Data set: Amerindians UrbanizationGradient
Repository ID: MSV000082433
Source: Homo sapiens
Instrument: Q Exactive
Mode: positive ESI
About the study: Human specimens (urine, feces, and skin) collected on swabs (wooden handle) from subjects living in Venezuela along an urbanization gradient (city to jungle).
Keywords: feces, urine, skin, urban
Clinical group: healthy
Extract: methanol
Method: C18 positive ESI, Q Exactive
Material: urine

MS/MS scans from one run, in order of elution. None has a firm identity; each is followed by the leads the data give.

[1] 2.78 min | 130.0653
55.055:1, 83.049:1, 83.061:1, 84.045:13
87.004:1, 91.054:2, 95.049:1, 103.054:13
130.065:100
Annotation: Mass differences fit HCN to 103.054. The ion is C9H8N+. This scan alone may not settle the call. Confidence 0.98.

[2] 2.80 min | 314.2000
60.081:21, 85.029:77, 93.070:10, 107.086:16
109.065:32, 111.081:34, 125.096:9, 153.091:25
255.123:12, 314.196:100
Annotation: Small ions: 107.086 C8H11+, 93.070 C7H9+, 85.029 C4H5O2+, 60.081 C3H10N+. Formula: undetermined. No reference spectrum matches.

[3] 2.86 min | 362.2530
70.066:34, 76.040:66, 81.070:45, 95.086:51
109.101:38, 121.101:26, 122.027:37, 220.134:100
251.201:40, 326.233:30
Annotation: Mass differences fit 2 H2O to 326.233. C18H36NO6+; most likely C18H35NO6 as [M+H]+. No structure assigned. Class: Carboxylic acids and derivatives. This scan alone may not settle the call. Confidence 0.92.
Possible structures for C18H35NO6 [M+H]+ (probability): O=C(O)CNC(=O)CCCCCCCC(O)C(O)CCCCCCO (in silico) (0.15); none of these (0.85)

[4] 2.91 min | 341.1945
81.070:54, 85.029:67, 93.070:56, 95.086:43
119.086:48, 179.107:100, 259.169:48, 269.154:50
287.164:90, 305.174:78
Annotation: Mass differences fit 2 H2O to 305.174, 3 H2O to 287.164. Peaks explained: 305.174 C18H25O4+, 287.164 C18H23O3+, 179.107 C11H15O2+. C18H29O6+; most likely C18H28O6 as [M+H]+. No structure assigned. Confidence 0.71.

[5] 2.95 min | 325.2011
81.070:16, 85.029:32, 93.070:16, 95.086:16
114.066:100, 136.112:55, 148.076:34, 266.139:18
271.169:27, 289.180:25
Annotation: Mass differences fit 2 H2O to 289.180, 3 H2O to 271.169. C18H29O5+; most likely C18H28O5 as [M+H]+. No structure assigned. This scan alone may not settle the call. Confidence 0.79.

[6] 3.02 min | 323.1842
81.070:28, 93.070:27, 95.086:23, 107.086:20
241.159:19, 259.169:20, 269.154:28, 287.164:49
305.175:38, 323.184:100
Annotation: Mass differences fit H2O to 305.175, 2 H2O to 287.164, 3 H2O to 269.154, CH2O2 + H2O to 259.169. Fragments: 305.175 C18H25O4+, 287.164 C18H23O3+, 269.154 C18H21O2+, 95.086 C7H11+, 93.070 C7H9+, 81.070 C6H9+. Tentative composition C18H27O5+. Confidence 0.78.

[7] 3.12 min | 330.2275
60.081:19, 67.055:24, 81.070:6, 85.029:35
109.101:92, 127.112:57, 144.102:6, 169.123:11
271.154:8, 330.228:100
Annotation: Assigned ions: 127.112 C8H15O+, 109.101 C8H13+, 85.029 C4H5O2+, 67.055 C5H7+. C17H32NO5+; most likely C17H31NO5 as [M+H]+. No structure assigned. Confidence 0.88.

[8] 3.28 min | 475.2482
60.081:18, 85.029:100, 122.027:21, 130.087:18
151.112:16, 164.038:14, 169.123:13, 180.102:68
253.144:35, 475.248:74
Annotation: Main product ions: 180.102 C10H14NO2+, 85.029 C4H5O2+. C22H39N2O7S+; most likely C22H38N2O7S as [M+H]+. No structure assigned. Confidence 0.77.
Possible structures for C22H38N2O7S [M+H]+ (probability): CCCCCC=CC(CC(=O)OC(CC(=O)[O-])C[N+](C)(C)C)SCC(NC(C)=O)C(=O)O (in silico) (0.15); none of these (0.85)

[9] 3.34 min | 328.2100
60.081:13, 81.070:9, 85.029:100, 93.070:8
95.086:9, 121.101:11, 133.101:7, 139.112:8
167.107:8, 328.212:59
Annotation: Tentative composition C17H30NO5+. This scan alone may not settle the call. Confidence 0.75.

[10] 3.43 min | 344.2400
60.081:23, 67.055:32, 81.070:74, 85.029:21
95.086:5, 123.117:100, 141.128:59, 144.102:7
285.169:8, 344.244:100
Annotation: Small ions: 123.117 C9H15+, 85.029 C4H5O2+, 81.070 C6H9+, 67.055 C5H7+, 60.081 C3H10N+. Formula: undetermined. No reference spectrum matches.

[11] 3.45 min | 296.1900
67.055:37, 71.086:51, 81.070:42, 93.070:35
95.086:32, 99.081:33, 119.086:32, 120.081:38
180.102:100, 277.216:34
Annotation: Small ions: 120.081 C8H10N+, 93.070 C7H9+, 81.070 C6H9+, 71.086 C5H11+, 67.055 C5H7+. Formula: undetermined. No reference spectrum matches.

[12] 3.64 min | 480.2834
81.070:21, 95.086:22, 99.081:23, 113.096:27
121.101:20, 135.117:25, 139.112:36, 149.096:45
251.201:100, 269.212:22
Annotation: Tentative composition C22H42NO10+. Confidence 0.73.

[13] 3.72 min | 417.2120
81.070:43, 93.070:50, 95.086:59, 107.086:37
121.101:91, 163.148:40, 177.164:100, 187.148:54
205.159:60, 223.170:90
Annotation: Tentative composition C20H33O9+. Confidence 0.63.

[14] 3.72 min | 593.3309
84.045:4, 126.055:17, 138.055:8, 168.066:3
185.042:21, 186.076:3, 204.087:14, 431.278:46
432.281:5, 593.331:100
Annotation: Mass differences fit C6H10O5 to 431.278. C30H50NaO10+; most likely C30H50O10 as [M+Na]+. No structure assigned. Class: Steroids and steroid derivatives. This scan alone may not settle the call. Confidence 0.91.
Possible structures for C30H50O10 [M+Na]+ (probability): beta-galactosyl-cholate, CC(CCC(=O)OC1OC(CO)C(O)C(O)C1O)C1CCC2C3C(O)CC4CC(O)CCC4(C)C3CC(O)C12C (0.16); none of these (0.84)

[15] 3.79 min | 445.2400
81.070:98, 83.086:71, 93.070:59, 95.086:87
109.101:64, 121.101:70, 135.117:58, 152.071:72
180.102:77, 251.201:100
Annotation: Tentative composition C20H38NaO9+. This ion alone may not settle the call. Confidence 0.69.

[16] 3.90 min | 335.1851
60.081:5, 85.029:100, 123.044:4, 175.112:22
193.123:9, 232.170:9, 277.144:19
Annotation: Fragments: 175.112 C12H15O+, 85.029 C4H5O2+. Tentative composition C19H27O5+. Confidence 0.80.

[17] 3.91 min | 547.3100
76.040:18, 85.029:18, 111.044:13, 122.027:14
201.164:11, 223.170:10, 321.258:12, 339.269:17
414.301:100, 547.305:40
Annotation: Small ions: 111.044 C6H7O2+, 85.029 C4H5O2+, 76.040 C2H6NO2+. Formula: undetermined. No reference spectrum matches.

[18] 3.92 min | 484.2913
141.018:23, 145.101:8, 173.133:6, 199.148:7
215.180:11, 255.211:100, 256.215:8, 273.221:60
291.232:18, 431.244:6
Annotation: Likely Androsterone glucuronide, CC12CCC3C(CCC4CC(OC5OC(C(=O)O)C(O)C(O)C5O)CCC43C)C1CCC2=O or a close isomer (C25H38O8, [M+NH4]+). Class: Steroids and steroid derivatives. Confidence 0.75.
Possible structures for C25H38O8 [M+NH4]+ (probability): Androsterone glucuronide, CC12CCC3C(CCC4CC(OC5OC(C(=O)O)C(O)C(O)C5O)CCC43C)C1CCC2=O (0.75); 5alpha-dihydrotestosterone 17-O-(beta-glucuronate), CC12CCC(=O)CC1CCC1C2CCC2(C)C(OC3OC(C(=O)O)C(O)C(O)C3O)CCC12 (0.05); none of these (0.20)

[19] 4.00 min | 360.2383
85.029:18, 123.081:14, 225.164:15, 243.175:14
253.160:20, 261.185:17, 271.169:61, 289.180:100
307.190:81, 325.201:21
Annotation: Mass differences fit H2O + NH3 to 325.201. Fragments: 325.201 C18H29O5+, 307.190 C18H27O4+, 289.180 C18H25O3+, 271.169 C18H23O2+. C18H34NO6+; most likely C18H30O6 as [M+NH4]+. No structure assigned. Confidence 0.81.

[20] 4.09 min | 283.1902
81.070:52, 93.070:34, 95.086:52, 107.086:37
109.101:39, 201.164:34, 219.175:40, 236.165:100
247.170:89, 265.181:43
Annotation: Mass differences fit 2 H2O to 247.170, CH2O2 + H2O to 219.175. Fragments: 265.181 C16H25O3+, 247.170 C16H23O2+, 219.175 C15H23O+, 109.101 C8H13+, 95.086 C7H11+, 81.070 C6H9+. The ion is C16H27O4+. Confidence 1.00.

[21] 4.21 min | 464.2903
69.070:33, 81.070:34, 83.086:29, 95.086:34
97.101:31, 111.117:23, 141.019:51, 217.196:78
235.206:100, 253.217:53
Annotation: Small ions: 97.101 C7H13+, 95.086 C7H11+, 83.086 C6H11+, 81.070 C6H9+, 69.070 C5H9+. Formula candidates: C28H38N3O3+ (score 0.30, explains 94%). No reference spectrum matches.

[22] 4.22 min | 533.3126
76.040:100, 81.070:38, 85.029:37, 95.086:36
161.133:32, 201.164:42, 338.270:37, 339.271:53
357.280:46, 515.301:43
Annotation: Mass differences fit H2O to 515.301, C6H8O6 to 357.280. Tentative composition C30H45O8+. This ion alone may not settle the call. Confidence 0.77.

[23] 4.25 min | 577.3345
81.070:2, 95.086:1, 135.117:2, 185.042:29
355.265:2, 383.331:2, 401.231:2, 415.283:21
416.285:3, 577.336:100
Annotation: Mass differences fit C6H10O5 to 415.283. [M+Na]+ of C30H50O9; a weak lead is CC(CCC(=O)OC1OC(CO)C(O)C(O)C1O)C1CCC2C3C(O)CC4CC(O)CCC4(C)C3CCC12C or something close to it. Confidence 0.50.
Possible structures for C30H50O9 [M+Na]+ (probability): CC(CCC(=O)OC1OC(CO)C(O)C(O)C1O)C1CCC2C3C(O)CC4CC(O)CCC4(C)C3CCC12C (0.09); deoxycholayl-24-galactoside, CC(CCC(=O)OC1OC(CO)C(O)C(O)C1O)C1CCC2C3CCC4CC(O)CCC4(C)C3CC(O)C12C (0.05); none of these (0.86)

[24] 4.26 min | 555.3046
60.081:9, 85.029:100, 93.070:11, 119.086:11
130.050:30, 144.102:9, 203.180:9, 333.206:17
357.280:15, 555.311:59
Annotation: Small ions: 130.050 C5H8NO3+, 119.086 C9H11+, 93.070 C7H9+, 85.029 C4H5O2+, 60.081 C3H10N+. Formula: undetermined. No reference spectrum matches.

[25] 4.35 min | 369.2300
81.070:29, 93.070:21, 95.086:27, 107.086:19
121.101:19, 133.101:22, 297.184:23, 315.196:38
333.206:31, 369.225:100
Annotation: Small ions: 133.101 C10H13+, 121.101 C9H13+, 95.086 C7H11+, 93.070 C7H9+, 81.070 C6H9+. Formula candidates: C21H29N4O2+ (score 0.46, explains 100%). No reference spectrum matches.

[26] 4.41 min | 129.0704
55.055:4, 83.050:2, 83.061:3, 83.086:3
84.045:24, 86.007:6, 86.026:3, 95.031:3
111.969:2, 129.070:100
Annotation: Tentative composition C10H9+.

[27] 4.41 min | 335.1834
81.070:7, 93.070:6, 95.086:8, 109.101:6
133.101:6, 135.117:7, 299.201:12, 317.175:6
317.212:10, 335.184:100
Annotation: C17H28NaO5+; most likely C17H28O5 as [M+Na]+. No structure assigned. This scan alone may not settle the call. Confidence 0.84.

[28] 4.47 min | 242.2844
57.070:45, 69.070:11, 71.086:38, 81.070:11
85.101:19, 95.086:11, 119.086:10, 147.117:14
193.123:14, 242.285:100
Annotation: Assigned ions: 85.101 C6H13+, 71.086 C5H11+, 57.070 C4H9+. The ion is C16H36N+.

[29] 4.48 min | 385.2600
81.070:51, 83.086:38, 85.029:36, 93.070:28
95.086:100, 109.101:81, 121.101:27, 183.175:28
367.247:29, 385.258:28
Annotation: Tentative composition C21H37O6+. Confidence 0.76.

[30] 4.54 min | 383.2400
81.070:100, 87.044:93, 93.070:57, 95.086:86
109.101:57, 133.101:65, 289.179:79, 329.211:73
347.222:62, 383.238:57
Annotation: Tentative composition C19H36NaO6+. This ion alone may not settle the call. Confidence 0.85.

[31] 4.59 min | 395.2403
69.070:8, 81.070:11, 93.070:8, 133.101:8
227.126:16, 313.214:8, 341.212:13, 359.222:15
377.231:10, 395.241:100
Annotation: Mass differences fit H2O to 377.231. Peaks explained: 377.231 C20H34NaO5+, 227.126 C10H20NaO4+, 81.070 C6H9+. C20H36NaO6+; most likely C20H36O6 as [M+Na]+. No structure assigned. Confidence 0.75.

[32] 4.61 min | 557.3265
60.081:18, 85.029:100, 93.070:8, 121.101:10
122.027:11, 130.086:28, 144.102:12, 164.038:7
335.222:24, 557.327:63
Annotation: Small ions: 121.101 C9H13+, 93.070 C7H9+, 85.029 C4H5O2+, 60.081 C3H10N+. Formula candidates: C28H49N2O7S+ (score 0.16, explains 100%). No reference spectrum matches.

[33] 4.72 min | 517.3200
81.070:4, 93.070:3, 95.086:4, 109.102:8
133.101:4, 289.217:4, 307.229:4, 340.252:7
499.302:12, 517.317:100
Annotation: Small ions: 133.101 C10H13+, 109.102 C8H13+, 95.086 C7H11+, 93.070 C7H9+, 81.070 C6H9+. Formula: undetermined. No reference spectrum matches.

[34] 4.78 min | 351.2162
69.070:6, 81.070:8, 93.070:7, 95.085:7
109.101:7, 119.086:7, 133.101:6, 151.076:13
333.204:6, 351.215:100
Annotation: Small ions: 119.086 C9H11+, 109.101 C8H13+, 95.085 C7H11+, 93.070 C7H9+, 81.070 C6H9+. Formula candidates: C20H31O5+ (score 0.89, explains 90%). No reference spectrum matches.
